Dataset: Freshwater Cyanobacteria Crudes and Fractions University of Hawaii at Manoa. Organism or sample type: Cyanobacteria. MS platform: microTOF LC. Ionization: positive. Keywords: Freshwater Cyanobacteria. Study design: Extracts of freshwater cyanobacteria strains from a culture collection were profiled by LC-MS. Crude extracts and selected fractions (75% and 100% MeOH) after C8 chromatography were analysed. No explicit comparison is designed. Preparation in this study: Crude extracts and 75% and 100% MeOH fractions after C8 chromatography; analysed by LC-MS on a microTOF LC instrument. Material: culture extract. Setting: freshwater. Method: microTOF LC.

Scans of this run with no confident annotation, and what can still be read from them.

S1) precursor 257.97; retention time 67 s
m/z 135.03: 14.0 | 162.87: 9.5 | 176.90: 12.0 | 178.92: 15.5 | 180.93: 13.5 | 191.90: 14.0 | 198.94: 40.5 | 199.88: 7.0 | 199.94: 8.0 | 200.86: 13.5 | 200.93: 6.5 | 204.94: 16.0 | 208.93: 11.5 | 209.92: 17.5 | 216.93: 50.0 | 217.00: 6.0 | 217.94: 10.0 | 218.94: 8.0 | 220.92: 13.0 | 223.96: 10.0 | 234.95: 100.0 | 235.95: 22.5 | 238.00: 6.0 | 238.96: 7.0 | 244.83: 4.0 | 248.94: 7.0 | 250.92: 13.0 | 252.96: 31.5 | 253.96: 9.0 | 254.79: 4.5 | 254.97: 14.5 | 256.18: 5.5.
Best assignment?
Likely inorganic or metal-containing ion.

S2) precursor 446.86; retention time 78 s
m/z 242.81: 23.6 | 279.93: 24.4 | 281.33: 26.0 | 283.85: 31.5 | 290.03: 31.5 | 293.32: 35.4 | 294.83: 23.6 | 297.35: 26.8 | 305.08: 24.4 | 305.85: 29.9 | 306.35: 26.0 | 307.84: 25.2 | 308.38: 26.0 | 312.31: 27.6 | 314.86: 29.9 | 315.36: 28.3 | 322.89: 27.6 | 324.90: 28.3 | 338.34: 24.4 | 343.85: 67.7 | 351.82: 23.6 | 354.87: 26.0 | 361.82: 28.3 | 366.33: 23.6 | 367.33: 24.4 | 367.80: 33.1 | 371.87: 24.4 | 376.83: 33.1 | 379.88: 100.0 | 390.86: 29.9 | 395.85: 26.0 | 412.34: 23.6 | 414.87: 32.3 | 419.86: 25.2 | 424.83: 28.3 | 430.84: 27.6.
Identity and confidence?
Likely inorganic or metal-containing ion.

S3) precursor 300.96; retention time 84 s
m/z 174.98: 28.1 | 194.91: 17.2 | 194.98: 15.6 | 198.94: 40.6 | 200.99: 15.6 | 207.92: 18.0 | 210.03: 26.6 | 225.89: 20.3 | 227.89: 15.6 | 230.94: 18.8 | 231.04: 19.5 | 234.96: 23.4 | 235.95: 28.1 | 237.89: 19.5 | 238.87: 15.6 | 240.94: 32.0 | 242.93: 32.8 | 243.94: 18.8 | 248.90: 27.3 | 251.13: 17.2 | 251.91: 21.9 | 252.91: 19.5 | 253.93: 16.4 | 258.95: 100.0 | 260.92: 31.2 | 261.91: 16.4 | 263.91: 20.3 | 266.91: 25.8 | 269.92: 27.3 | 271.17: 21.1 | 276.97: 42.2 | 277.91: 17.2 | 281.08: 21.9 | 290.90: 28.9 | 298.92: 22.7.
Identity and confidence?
Likely inorganic or metal-containing ion.

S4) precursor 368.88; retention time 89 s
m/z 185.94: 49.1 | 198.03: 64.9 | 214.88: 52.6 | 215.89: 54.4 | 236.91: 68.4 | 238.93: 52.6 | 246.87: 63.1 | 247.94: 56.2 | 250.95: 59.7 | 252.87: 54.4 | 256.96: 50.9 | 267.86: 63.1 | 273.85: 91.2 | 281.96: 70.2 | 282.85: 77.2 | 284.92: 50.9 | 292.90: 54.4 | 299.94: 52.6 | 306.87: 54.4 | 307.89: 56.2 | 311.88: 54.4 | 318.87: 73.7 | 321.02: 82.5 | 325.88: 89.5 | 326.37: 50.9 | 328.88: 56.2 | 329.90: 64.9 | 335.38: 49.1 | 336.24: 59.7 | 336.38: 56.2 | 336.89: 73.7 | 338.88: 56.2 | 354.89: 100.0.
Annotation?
Likely inorganic or metal-containing ion.

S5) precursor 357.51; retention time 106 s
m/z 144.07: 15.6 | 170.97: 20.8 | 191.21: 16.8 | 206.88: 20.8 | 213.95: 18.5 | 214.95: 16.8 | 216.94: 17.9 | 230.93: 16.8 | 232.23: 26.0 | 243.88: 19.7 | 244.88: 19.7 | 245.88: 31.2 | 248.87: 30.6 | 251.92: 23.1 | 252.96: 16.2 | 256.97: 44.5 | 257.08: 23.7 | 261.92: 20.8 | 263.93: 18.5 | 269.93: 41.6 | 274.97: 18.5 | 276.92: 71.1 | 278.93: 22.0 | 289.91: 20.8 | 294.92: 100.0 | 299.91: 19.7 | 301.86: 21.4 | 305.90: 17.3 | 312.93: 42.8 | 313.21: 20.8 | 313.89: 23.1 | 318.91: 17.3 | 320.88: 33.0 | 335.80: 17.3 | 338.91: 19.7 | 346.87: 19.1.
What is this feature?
Likely inorganic or metal-containing ion.

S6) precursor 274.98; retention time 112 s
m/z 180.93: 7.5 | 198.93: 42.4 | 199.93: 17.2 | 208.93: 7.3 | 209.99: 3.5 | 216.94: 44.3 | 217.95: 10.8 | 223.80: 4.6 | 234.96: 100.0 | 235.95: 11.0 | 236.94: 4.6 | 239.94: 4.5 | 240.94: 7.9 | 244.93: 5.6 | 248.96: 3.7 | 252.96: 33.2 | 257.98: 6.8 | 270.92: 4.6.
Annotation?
Likely inorganic or metal-containing ion.

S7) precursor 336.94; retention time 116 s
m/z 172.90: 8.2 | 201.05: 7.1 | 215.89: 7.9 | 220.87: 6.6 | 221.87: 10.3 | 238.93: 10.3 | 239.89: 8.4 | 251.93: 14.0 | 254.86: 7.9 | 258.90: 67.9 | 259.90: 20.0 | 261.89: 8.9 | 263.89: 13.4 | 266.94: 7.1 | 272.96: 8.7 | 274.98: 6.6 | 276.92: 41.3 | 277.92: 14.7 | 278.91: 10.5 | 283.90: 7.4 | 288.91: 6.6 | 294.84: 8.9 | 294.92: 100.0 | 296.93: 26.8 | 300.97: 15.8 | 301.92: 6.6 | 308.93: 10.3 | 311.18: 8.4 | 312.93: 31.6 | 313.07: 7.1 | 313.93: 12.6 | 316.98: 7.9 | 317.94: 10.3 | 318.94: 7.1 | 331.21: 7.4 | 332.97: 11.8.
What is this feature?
Likely inorganic or metal-containing ion.

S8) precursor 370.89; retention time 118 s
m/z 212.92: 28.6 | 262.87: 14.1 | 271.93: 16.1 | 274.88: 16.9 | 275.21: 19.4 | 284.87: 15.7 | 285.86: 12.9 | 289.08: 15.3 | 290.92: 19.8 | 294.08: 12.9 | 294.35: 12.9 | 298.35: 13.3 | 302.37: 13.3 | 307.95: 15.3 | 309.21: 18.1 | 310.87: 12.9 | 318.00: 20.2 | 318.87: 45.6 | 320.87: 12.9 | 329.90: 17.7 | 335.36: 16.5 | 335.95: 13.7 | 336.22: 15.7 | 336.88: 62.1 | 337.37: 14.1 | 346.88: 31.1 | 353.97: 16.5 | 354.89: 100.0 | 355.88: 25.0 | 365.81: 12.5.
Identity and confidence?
Likely inorganic or metal-containing ion.

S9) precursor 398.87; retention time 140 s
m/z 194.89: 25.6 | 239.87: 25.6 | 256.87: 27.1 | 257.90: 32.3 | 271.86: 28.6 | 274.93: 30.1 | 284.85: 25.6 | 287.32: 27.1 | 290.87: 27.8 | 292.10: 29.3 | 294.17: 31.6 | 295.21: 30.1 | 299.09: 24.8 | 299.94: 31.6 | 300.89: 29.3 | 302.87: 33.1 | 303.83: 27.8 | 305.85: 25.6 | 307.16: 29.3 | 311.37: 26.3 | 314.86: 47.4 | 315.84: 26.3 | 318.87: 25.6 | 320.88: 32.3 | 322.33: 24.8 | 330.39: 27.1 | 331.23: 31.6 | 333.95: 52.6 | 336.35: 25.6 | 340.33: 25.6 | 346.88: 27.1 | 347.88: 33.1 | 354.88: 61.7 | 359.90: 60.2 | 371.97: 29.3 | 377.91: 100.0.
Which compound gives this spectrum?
Likely inorganic or metal-containing ion.

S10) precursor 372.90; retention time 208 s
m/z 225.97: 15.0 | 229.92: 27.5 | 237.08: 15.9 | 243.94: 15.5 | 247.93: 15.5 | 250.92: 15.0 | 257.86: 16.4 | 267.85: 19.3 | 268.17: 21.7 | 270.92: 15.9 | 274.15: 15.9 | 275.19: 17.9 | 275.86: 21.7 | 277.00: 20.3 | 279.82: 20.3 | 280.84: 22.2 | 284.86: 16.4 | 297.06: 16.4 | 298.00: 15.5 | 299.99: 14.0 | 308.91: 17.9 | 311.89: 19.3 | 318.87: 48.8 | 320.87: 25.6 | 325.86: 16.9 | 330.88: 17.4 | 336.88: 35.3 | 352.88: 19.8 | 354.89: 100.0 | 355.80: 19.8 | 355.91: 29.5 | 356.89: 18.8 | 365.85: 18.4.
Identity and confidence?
Likely inorganic or metal-containing ion.

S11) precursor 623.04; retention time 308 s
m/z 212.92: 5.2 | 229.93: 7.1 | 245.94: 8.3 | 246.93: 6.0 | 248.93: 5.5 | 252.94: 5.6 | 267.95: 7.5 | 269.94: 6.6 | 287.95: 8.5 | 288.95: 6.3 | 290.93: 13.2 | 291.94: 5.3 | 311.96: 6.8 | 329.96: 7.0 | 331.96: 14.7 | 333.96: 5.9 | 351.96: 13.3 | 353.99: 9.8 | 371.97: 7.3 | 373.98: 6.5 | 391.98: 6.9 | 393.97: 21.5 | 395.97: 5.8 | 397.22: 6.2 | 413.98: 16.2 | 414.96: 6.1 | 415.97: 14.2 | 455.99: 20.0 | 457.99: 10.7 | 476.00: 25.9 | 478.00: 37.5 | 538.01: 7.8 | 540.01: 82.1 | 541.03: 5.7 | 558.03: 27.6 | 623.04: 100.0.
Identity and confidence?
Likely inorganic or metal-containing ion.

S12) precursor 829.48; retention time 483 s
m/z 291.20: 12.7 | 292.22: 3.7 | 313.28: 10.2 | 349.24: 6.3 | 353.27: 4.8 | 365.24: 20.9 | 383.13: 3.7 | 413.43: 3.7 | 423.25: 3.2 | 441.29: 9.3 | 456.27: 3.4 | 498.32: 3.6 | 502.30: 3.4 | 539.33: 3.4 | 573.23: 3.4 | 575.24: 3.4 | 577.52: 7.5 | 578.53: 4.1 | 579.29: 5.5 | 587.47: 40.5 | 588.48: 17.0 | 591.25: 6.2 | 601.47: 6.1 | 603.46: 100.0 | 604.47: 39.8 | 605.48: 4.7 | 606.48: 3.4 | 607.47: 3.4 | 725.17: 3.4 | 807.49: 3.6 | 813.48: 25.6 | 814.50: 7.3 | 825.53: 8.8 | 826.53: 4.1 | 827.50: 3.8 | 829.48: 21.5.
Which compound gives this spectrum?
Ion formula probably C41H75NaO13P+.

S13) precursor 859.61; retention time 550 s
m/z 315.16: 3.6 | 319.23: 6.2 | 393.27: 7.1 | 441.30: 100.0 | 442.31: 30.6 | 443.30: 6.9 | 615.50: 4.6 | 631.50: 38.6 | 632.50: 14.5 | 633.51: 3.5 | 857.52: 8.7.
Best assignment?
The ion is C52H84NaO8+.

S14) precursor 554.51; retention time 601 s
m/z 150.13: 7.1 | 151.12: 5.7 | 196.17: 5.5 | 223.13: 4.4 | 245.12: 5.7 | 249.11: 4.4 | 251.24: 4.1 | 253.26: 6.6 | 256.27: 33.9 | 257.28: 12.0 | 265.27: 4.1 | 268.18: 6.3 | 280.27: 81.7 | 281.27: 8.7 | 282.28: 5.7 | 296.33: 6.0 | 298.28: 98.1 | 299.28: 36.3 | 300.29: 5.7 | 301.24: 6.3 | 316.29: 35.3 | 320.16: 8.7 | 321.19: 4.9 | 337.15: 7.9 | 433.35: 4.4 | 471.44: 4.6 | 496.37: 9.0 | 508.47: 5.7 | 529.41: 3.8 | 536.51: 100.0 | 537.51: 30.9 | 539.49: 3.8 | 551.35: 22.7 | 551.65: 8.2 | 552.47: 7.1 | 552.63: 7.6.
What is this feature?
Ion formula probably C34H68NO4+.

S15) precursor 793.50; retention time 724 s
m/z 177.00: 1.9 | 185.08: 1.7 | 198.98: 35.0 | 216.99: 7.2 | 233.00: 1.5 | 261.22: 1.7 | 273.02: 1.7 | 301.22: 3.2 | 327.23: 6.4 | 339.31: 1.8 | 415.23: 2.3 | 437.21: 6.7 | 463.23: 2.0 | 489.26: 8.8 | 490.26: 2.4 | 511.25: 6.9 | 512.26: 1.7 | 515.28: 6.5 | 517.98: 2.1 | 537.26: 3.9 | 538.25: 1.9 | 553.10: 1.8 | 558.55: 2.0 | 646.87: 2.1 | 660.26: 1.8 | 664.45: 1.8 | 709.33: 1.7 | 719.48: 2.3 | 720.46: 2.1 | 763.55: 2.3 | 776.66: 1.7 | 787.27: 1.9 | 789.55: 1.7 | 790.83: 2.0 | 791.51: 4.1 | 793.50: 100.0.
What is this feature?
Ion formula probably C44H74O10P+.

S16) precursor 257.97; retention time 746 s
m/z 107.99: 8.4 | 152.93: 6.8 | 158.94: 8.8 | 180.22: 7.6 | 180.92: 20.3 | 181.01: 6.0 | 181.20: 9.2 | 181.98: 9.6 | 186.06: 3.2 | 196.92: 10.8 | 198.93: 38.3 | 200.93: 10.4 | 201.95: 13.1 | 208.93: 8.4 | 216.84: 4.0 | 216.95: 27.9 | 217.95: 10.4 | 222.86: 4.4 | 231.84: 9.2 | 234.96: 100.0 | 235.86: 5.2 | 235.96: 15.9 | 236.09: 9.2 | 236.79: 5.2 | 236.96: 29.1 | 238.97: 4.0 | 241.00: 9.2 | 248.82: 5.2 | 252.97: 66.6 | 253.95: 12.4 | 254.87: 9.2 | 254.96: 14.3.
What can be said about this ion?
Likely inorganic or metal-containing ion.

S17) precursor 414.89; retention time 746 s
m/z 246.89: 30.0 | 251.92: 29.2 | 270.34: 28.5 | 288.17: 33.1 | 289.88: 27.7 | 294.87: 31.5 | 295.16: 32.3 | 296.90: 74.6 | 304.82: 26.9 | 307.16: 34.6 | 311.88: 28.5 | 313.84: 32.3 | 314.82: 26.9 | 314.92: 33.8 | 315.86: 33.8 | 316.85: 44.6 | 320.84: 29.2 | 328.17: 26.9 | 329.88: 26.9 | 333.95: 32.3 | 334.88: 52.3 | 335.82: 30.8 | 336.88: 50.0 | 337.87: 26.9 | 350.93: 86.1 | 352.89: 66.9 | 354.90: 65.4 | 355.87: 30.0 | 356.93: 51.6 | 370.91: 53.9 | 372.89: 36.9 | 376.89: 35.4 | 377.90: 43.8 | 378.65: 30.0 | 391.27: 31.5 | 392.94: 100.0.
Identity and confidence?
Likely inorganic or metal-containing ion.

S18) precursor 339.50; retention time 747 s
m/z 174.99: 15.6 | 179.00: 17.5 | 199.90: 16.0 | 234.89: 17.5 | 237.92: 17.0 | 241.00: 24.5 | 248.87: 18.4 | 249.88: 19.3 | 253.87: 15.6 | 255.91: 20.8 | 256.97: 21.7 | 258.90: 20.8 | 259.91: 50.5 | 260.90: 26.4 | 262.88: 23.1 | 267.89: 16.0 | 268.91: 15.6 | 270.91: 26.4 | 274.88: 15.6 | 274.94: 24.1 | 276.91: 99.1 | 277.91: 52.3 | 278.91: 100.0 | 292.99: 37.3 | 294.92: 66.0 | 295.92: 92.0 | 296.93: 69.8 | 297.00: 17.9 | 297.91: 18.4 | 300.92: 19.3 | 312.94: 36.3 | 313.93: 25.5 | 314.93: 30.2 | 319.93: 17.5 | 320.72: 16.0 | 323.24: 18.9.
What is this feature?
Likely inorganic or metal-containing ion.
